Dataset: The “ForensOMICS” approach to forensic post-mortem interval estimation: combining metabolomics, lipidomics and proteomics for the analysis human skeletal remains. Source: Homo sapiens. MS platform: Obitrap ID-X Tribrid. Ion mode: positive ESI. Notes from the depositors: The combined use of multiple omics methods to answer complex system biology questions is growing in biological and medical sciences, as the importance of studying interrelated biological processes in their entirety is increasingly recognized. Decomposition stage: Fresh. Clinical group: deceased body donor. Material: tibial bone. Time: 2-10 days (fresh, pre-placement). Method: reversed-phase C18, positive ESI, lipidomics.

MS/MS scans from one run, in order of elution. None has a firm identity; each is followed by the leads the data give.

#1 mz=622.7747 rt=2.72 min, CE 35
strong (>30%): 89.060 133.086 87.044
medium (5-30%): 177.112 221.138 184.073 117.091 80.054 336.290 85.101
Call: By mass alone: 117.091 C6H13O2+, 89.060 C4H9O2+, 87.044 C4H7O2+, 85.101 C6H13+. The spectrum may be mixed.

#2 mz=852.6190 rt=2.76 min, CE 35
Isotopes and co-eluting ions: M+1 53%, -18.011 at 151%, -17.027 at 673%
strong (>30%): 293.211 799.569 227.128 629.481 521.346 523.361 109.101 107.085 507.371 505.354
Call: By mass alone: 109.101 C8H13+, 107.085 C8H11+.

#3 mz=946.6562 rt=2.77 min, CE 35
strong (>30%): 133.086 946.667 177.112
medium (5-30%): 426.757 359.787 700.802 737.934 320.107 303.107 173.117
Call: Unknown. The spectrum may be mixed.

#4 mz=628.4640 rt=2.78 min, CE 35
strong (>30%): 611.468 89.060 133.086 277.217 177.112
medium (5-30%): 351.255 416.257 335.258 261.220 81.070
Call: Tentative composition C31H66NO11+. This spectrum alone may not be enough to confirm it. The spectrum may be mixed.
Fragment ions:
  335.258 C21H35O3+
  277.217 C18H29O2+
  261.220 C18H29O+
  177.112 C8H17O4+
  89.060 C4H9O2+
  81.070 C6H9+
Possible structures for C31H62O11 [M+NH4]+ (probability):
  CCCCCCCCCCCCCOCCOCCOCCOCCOCCOCCOCCOCCOCC(=O)O 0.36
  something else 0.64

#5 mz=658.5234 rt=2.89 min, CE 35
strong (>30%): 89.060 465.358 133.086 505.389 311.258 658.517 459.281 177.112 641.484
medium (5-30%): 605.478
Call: By mass alone: 89.060 C4H9O2+.

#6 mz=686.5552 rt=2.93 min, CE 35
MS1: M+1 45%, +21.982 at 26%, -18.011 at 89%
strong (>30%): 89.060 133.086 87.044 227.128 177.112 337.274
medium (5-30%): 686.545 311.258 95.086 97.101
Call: By mass alone: 97.101 C7H13+, 95.086 C7H11+, 89.060 C4H9O2+, 87.044 C4H7O2+.

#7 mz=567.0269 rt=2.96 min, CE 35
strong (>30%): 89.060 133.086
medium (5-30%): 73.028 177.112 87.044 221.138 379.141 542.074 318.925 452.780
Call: By mass alone: 89.060 C4H9O2+, 87.044 C4H7O2+, 73.028 C3H5O2+.

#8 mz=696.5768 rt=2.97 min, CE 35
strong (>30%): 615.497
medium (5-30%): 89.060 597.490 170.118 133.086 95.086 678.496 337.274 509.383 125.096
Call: Tentative composition C41H78NO7+. The spectrum may be mixed.
Fragment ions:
  615.497 C39H67O5+
  597.490 C39H65O4+
  509.383 C30H53O6+
  337.274 C21H37O3+
  170.118 C9H16NO2+
  125.096 C8H13O+
  95.086 C7H11+
